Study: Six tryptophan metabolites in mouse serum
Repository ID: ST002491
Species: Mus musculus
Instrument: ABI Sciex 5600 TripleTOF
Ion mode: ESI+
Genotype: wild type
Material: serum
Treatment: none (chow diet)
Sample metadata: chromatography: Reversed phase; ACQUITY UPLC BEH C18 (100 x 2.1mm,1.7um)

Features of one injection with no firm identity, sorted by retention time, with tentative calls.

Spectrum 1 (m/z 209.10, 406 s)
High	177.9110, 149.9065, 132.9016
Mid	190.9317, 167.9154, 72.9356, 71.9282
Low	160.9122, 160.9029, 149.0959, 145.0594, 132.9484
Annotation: Likely inorganic or metal-containing ion. The spectrum may be mixed.

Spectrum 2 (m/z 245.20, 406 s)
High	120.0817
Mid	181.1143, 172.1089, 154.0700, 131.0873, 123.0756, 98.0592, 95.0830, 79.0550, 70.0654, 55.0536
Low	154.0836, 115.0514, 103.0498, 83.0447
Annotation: Likely inorganic or metal-containing ion. A better scan would help confirm this.

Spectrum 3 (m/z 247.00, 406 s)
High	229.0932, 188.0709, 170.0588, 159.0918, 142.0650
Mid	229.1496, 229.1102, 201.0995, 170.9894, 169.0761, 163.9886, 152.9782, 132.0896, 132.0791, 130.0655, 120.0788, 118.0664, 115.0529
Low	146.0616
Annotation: Formula: undetermined. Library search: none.

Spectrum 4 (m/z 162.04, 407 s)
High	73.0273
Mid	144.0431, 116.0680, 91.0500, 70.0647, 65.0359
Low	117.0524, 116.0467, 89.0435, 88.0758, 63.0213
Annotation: Formula: undetermined. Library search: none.

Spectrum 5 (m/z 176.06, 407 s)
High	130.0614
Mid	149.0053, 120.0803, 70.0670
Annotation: Likely inorganic or metal-containing ion. A better scan would help confirm this.

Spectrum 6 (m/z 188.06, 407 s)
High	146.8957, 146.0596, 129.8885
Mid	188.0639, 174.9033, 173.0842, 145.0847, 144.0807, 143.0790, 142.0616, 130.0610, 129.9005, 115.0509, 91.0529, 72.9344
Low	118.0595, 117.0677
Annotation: Likely inorganic or metal-containing ion. A better scan would help confirm this.

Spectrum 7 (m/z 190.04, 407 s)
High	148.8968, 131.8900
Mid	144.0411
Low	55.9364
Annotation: Likely inorganic or metal-containing ion. A better scan would help confirm this.

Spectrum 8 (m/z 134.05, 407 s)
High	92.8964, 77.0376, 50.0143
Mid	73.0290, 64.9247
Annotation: Likely inorganic or metal-containing ion. A better scan would help confirm this. The spectrum may be mixed.
